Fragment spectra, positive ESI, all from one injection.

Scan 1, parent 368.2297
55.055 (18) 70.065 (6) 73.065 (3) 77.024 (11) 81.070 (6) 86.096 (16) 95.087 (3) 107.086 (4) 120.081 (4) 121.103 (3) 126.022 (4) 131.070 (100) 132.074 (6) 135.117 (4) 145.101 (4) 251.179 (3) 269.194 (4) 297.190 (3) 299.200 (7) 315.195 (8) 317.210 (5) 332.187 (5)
By mass alone: 86.096 C5H12N+, 81.070 C6H9+, 77.024 C2H5O3+, 70.065 C4H8N+, 55.055 C4H7+. Often a marker: 86.096 (leucine or isoleucine immonium); isomers are possible. Formula: undetermined. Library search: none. Retention time: 189 s.

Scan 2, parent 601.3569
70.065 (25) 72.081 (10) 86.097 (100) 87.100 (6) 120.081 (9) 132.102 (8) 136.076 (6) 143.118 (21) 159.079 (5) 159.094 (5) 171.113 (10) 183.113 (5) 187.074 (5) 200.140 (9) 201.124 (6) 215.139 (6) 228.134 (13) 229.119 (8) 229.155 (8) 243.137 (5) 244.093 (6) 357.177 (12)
Ion C27H49N6O9+, likely [M+H]+ of C27H48N6O9; structure open. This scan alone may not settle the call. Retention time: 170 s.
Fragment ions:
357.177 C15H25N4O6+
244.093 C9H14N3O5+
229.155 C11H21N2O3+
228.134 C10H18N3O3+
215.139 C10H19N2O3+
201.124 C9H17N2O3+
200.140 C9H18N3O2+
183.113 C9H15N2O2+
171.113 C8H15N2O2+
143.118 C7H15N2O+
136.076 C8H10NO+
132.102 C6H14NO2+
120.081 C8H10N+
86.097 C5H12N+
72.081 C4H10N+
70.065 C4H8N+

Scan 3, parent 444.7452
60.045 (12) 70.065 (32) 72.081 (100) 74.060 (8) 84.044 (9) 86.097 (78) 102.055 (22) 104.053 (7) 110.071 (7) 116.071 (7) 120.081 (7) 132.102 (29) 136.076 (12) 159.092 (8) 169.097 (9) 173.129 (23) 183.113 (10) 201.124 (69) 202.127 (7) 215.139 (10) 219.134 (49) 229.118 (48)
By mass alone: 120.081 C8H10N+, 116.071 C5H10NO2+, 102.055 C4H8NO2+, 86.097 C5H12N+, 84.044 C4H6NO+, 74.060 C3H8NO+, 72.081 C4H10N+, 70.065 C4H8N+, 60.045 C2H6NO+. Often a marker: 86.097 (leucine or isoleucine immonium), 70.065 (proline immonium); isomers are possible. Formula: undetermined. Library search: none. Retention time: 105 s.

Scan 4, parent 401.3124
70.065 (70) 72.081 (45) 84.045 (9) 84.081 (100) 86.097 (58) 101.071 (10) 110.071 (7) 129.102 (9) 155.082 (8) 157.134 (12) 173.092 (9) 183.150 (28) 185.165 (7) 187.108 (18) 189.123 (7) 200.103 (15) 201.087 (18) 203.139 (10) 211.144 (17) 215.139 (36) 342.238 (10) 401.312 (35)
Best ion formula, uncertain: C20H41N4O4+. Retention time: 50 s.
Fragment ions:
401.312 precursor
342.238 C17H32N3O4+ (loss of C3H9N)
215.139 C10H19N2O3+
211.144 C11H19N2O2+
203.139 C9H19N2O3+
201.087 C8H13N2O4+
200.103 C8H14N3O3+
189.123 C8H17N2O3+
187.108 C8H15N2O3+
185.165 C10H21N2O+
183.150 C10H19N2O+
173.092 C7H13N2O3+
157.134 C8H17N2O+
155.082 C7H11N2O2+
129.102 C6H13N2O+
110.071 C5H8N3+
101.071 C4H9N2O+
86.097 C5H12N+
84.081 C5H10N+
84.045 C4H6NO+
72.081 C4H10N+
70.065 C4H8N+

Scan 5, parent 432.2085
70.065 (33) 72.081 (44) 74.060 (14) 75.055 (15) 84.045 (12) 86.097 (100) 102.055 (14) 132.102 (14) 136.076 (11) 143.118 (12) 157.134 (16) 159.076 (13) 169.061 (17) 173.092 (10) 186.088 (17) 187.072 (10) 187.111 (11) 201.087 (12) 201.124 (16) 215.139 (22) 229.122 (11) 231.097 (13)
By mass alone: 102.055 C4H8NO2+, 86.097 C5H12N+, 84.045 C4H6NO+, 75.055 C2H7N2O+, 74.060 C3H8NO+, 72.081 C4H10N+, 70.065 C4H8N+. Often a marker: 86.097 (leucine or isoleucine immonium), 70.065 (proline immonium); isomers are possible. Formula: undetermined. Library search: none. Retention time: 52 s.

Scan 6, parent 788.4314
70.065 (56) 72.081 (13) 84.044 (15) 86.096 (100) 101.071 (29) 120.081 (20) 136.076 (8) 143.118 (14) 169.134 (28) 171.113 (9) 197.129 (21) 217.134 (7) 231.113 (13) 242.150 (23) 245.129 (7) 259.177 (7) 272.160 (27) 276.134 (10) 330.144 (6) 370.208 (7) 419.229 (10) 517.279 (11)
Ion C37H58N9O10+, likely [M+H]+ of C37H57N9O10; structure open. Class: Polypeptides. Retention time: 172 s.
Fragment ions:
259.177 C11H23N4O3+
245.129 C14H17N2O2+
242.150 C11H20N3O3+
231.113 C13H15N2O2+
217.134 C13H17N2O+
197.129 C10H17N2O2+
171.113 C8H15N2O2+
169.134 C9H17N2O+
143.118 C7H15N2O+
136.076 C8H10NO+
120.081 C8H10N+
101.071 C4H9N2O+
86.096 C5H12N+
84.044 C4H6NO+
72.081 C4H10N+
70.065 C4H8N+

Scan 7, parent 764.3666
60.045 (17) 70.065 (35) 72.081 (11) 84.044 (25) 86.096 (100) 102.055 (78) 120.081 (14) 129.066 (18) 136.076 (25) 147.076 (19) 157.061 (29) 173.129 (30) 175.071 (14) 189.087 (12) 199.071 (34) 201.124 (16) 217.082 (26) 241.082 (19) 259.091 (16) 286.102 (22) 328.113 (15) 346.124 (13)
Ion C31H54N7O15+, likely [M+H]+ of C31H53N7O15; structure open. Retention time: 141 s.
Fragment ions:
259.091 C10H15N2O6+
201.124 C9H17N2O3+
173.129 C8H17N2O2+
157.061 C6H9N2O3+
147.076 C5H11N2O3+
136.076 C8H10NO+
129.066 C5H9N2O2+
120.081 C8H10N+
102.055 C4H8NO2+
86.096 C5H12N+
84.044 C4H6NO+
72.081 C4H10N+
70.065 C4H8N+
60.045 C2H6NO+

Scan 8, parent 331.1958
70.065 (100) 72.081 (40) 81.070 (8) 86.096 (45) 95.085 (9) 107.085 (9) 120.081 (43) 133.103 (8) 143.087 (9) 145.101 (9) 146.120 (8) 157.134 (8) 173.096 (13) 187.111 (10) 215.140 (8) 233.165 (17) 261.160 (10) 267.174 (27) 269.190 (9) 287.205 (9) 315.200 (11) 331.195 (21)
By mass alone: 145.101 C11H13+, 120.081 C8H10N+, 107.085 C8H11+, 95.085 C7H11+, 86.096 C5H12N+, 81.070 C6H9+, 72.081 C4H10N+, 70.065 C4H8N+. Often a marker: 120.081 (phenylalanine immonium), 86.096 (leucine or isoleucine immonium), 70.065 (proline immonium); isomers are possible. Formula: undetermined. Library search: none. Retention time: 169 s.

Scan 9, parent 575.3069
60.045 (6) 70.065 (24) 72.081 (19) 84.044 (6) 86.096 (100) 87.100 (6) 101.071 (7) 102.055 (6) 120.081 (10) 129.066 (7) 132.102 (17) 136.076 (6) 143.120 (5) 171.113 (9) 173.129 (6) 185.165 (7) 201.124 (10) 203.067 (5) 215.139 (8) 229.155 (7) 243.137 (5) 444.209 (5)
Best ion formula, uncertain: C24H43N6O10+. This scan alone may not settle the call. Retention time: 139 s.
Fragment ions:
229.155 C11H21N2O3+
215.139 C10H19N2O3+
201.124 C9H17N2O3+
185.165 C10H21N2O+
173.129 C8H17N2O2+
171.113 C8H15N2O2+
136.076 C8H10NO+
132.102 C6H14NO2+
129.066 C5H9N2O2+
120.081 C8H10N+
102.055 C4H8NO2+
101.071 C4H9N2O+
86.096 C5H12N+
84.044 C4H6NO+
72.081 C4H10N+
70.065 C4H8N+
60.045 C2H6NO+

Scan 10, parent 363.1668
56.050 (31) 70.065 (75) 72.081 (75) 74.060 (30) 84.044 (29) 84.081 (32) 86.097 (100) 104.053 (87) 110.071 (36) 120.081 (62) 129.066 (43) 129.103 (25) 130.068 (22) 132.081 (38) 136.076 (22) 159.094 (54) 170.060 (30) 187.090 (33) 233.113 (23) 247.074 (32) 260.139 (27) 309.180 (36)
Ion C17H23N4O5+, likely [M+H]+ of C17H22N4O5; structure open. This scan alone may not settle the call. Retention time: 96 s.
Fragment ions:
260.139 C14H18N3O2+
233.113 C9H17N2O5+
170.060 C11H8NO+
136.076 C8H10NO+
132.081 C9H10N+
129.103 C6H13N2O+
129.066 C5H9N2O2+
120.081 C8H10N+
110.071 C5H8N3+
86.097 C5H12N+
84.081 C5H10N+
84.044 C4H6NO+
74.060 C3H8NO+
72.081 C4H10N+
70.065 C4H8N+
56.050 C3H6N+

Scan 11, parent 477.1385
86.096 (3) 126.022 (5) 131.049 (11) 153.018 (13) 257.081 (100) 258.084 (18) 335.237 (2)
Best ion formula, uncertain: C23H25O11+. Retention time: 209 s.
Fragment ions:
257.081 C15H13O4+
153.018 C7H5O4+
131.049 C9H7O+

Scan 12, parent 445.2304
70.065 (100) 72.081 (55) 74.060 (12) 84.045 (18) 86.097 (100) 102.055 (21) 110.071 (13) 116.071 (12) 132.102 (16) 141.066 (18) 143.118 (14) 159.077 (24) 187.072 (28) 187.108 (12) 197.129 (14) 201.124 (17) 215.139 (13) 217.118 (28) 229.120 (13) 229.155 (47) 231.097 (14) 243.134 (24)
Ion C19H33N4O8+, likely [M+H]+ of C19H32N4O8; structure open. This scan alone may not settle the call. Retention time: 93 s.
Fragment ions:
243.134 C11H19N2O4+
231.097 C9H15N2O5+
229.155 C11H21N2O3+
229.120 C10H17N2O4+
217.118 C9H17N2O4+
215.139 C10H19N2O3+
201.124 C9H17N2O3+
197.129 C10H17N2O2+
187.108 C8H15N2O3+
187.072 C7H11N2O4+
159.077 C6H11N2O3+
143.118 C7H15N2O+
141.066 C6H9N2O2+
132.102 C6H14NO2+
116.071 C5H10NO2+
110.071 C5H8N3+
102.055 C4H8NO2+
86.097 C5H12N+
84.045 C4H6NO+
74.060 C3H8NO+
72.081 C4H10N+
70.065 C4H8N+

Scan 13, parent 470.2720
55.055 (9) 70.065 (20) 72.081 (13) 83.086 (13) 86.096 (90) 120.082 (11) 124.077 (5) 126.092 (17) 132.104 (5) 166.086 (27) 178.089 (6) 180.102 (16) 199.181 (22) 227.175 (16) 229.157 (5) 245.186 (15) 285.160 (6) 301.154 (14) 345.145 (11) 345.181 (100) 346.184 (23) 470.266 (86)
By mass alone: 86.096 C5H12N+, 83.086 C6H11+, 72.081 C4H10N+, 70.065 C4H8N+, 55.055 C4H7+. Often a marker: 86.096 (leucine or isoleucine immonium), 70.065 (proline immonium); isomers are possible. Formula: undetermined. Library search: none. Retention time: 188 s.

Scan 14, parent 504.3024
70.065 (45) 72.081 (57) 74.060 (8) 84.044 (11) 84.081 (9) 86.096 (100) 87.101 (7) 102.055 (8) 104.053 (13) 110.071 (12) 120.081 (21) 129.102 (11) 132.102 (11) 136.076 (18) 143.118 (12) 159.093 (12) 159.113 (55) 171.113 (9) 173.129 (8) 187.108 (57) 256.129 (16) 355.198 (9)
Best ion formula, uncertain: C22H42N5O8+. Another ion of the same compound would help confirm this. Retention time: 139 s.
Fragment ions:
355.198 C16H27N4O5+
256.129 C11H18N3O4+
187.108 C8H15N2O3+
173.129 C8H17N2O2+
171.113 C8H15N2O2+
159.113 C7H15N2O2+
143.118 C7H15N2O+
136.076 C8H10NO+
132.102 C6H14NO2+
129.102 C6H13N2O+
120.081 C8H10N+
110.071 C5H8N3+
102.055 C4H8NO2+
86.096 C5H12N+
84.081 C5H10N+
84.044 C4H6NO+
74.060 C3H8NO+
72.081 C4H10N+
70.065 C4H8N+

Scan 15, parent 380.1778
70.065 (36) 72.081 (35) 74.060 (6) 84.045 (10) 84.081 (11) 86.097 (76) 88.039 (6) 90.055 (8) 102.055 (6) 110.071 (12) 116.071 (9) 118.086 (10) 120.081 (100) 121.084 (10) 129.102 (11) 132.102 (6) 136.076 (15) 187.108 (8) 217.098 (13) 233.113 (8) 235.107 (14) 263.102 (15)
Ion C18H26N3O6+, likely [M+H]+ of C18H25N3O6; structure open. Class: Polypeptides. Retention time: 136 s.
Fragment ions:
263.102 C13H15N2O4+
235.107 C12H15N2O3+
233.113 C9H17N2O5+
217.098 C12H13N2O2+
187.108 C8H15N2O3+
136.076 C8H10NO+
132.102 C6H14NO2+
129.102 C6H13N2O+
120.081 C8H10N+
118.086 C5H12NO2+
116.071 C5H10NO2+
110.071 C5H8N3+
102.055 C4H8NO2+
90.055 C3H8NO2+
88.039 C3H6NO2+
86.097 C5H12N+
84.081 C5H10N+
84.045 C4H6NO+
74.060 C3H8NO+
72.081 C4H10N+
70.065 C4H8N+
Chance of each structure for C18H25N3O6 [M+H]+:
30% Val-Asp-Phe, CC(C)C(N)C(=O)NC(CC(=O)O)C(=O)NC(Cc1ccccc1)C(=O)O
70% none of these

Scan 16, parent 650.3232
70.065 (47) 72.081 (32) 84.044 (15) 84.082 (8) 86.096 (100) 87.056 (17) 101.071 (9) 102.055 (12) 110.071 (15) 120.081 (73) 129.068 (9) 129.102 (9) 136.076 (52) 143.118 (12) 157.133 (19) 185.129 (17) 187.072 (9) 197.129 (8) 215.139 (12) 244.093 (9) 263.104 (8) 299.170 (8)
By mass alone: 120.081 C8H10N+, 102.055 C4H8NO2+, 101.071 C4H9N2O+, 87.056 C3H7N2O+, 86.096 C5H12N+, 84.082 C5H10N+, 84.044 C4H6NO+, 72.081 C4H10N+, 70.065 C4H8N+. Often a marker: 120.081 (phenylalanine immonium), 86.096 (leucine or isoleucine immonium), 84.044 (glutamate or glutamine fragment); isomers are possible. Formula: undetermined. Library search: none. Retention time: 141 s.

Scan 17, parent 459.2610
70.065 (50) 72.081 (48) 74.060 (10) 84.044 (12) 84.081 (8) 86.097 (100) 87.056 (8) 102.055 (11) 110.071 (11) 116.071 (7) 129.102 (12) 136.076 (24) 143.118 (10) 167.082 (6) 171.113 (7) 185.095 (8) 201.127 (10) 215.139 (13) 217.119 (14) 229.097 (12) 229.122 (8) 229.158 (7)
By mass alone: 116.071 C5H10NO2+, 102.055 C4H8NO2+, 87.056 C3H7N2O+, 86.097 C5H12N+, 84.081 C5H10N+, 84.044 C4H6NO+, 74.060 C3H8NO+, 72.081 C4H10N+, 70.065 C4H8N+. Often a marker: 70.065 (proline immonium); isomers are possible. Formula: undetermined. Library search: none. Retention time: 108 s.

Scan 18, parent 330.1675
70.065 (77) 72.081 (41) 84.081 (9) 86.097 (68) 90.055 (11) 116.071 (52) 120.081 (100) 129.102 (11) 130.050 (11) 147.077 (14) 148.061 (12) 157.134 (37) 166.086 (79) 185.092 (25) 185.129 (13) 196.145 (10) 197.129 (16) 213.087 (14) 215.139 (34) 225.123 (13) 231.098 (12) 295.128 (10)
Tentatively Asp-Val-Pro, CC(C)C(NC(=O)C(N)CC(=O)O)C(=O)N1CCCC1C(=O)O or a related isomer (C14H23N3O6, [M+H]+). Retention time: 33 s.
Fragment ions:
295.128 C14H19N2O5+ (loss of H2O + NH3)
231.098 C9H15N2O5+ (loss of C5H9NO)
225.123 C11H17N2O3+
215.139 C10H19N2O3+
213.087 C9H13N2O4+
197.129 C10H17N2O2+
196.145 C10H18N3O+
185.129 C9H17N2O2+
185.092 C8H13N2O3+
166.086 C9H12NO2+
157.134 C8H17N2O+
148.061 C5H10NO4+
147.077 C5H11N2O3+
130.050 C5H8NO3+
129.102 C6H13N2O+
120.081 C8H10N+
116.071 C5H10NO2+
90.055 C3H8NO2+
86.097 C5H12N+
84.081 C5H10N+
72.081 C4H10N+
70.065 C4H8N+
Chance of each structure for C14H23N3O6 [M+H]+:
34% Asp-Val-Pro, CC(C)C(NC(=O)C(N)CC(=O)O)C(=O)N1CCCC1C(=O)O
4% Val-Asp-Pro, CC(C)C(N)C(=O)NC(CC(=O)O)C(=O)N1CCCC1C(=O)O
62% none of these

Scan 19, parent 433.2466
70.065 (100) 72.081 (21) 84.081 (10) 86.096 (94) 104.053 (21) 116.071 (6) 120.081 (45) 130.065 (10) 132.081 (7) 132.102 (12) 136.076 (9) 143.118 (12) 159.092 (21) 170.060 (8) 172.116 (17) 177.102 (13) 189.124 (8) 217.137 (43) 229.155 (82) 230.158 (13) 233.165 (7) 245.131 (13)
Best ion formula, uncertain: C22H33N4O5+. Retention time: 163 s.
Fragment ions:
245.131 C19H17+
233.165 C14H21N2O+
229.155 C11H21N2O3+
189.124 C8H17N2O3+
177.102 C10H13N2O+
170.060 C11H8NO+
159.092 C10H11N2+
143.118 C7H15N2O+
136.076 C8H10NO+
132.102 C6H14NO2+
132.081 C9H10N+
130.065 C9H8N+
120.081 C8H10N+
116.071 C5H10NO2+
86.096 C5H12N+
84.081 C5H10N+
72.081 C4H10N+
70.065 C4H8N+

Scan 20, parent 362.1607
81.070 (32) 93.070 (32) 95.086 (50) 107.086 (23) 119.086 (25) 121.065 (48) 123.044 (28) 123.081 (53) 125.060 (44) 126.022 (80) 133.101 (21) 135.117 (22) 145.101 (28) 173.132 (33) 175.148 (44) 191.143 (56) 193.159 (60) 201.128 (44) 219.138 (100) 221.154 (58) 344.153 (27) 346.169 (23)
Best ion formula, uncertain: C16H28NO6S+. Retention time: 196 s.
Fragment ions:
344.153 C16H26NO5S+ (loss of H2O)
221.154 C14H21O2+
219.138 C14H19O2+
201.128 C14H17O+
193.159 C13H21O+
191.143 C13H19O+
175.148 C13H19+
173.132 C13H17+
145.101 C11H13+
135.117 C10H15+
133.101 C10H13+
126.022 C2H8NO3S+
125.060 C7H9O2+
123.081 C8H11O+
123.044 C7H7O2+
121.065 C8H9O+
119.086 C9H11+
107.086 C8H11+
95.086 C7H11+
93.070 C7H9+
81.070 C6H9+

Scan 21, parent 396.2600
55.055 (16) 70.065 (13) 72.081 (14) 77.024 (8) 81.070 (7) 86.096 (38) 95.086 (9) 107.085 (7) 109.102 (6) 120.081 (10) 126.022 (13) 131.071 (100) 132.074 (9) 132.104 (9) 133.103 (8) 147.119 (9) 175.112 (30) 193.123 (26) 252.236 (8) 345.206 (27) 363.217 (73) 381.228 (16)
By mass alone: 120.081 C8H10N+, 109.102 C8H13+, 107.085 C8H11+, 95.086 C7H11+, 86.096 C5H12N+, 81.070 C6H9+, 77.024 C2H5O3+, 72.081 C4H10N+, 70.065 C4H8N+, 55.055 C4H7+. Often a marker: 86.096 (leucine or isoleucine immonium); isomers are possible. Formula: undetermined. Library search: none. Retention time: 190 s.

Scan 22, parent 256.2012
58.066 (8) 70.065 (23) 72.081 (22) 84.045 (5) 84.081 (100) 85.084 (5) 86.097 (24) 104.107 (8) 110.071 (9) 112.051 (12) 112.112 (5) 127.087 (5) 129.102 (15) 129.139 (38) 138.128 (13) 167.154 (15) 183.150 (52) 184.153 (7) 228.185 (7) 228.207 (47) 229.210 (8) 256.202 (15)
Best ion formula, uncertain: C13H26N3O2+. Retention time: 54 s.
Fragment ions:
256.202 precursor
228.207 C12H26N3O+ (loss of CO)
183.150 C10H19N2O+ (loss of C3H7NO)
167.154 C10H19N2+ (loss of C3H7NO2)
138.128 C9H16N+
129.139 C7H17N2+
129.102 C6H13N2O+
127.087 C6H11N2O+
112.112 C7H14N+
112.051 C4H6N3O+
110.071 C5H8N3+
104.107 C5H14NO+
86.097 C5H12N+
84.081 C5H10N+
84.045 C4H6NO+
72.081 C4H10N+
70.065 C4H8N+
58.066 C3H8N+

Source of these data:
Organism or sample type: Mus musculus
MS platform: Q-Exactive
Preparation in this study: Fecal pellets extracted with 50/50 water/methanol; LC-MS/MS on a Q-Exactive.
Latitude and longitude as deposited: 32.84 N, 117.26 W
Setting: On counter
Medium: high-fat diet
Dose: 8 weeks
Treatment: room air control
Extract: 50/50 water/methanol
Genotype: LDLR knockout
Cage: 3
Time: collection 2
Material: feces
Data set: Mouse Fecal Metabolites
Accession: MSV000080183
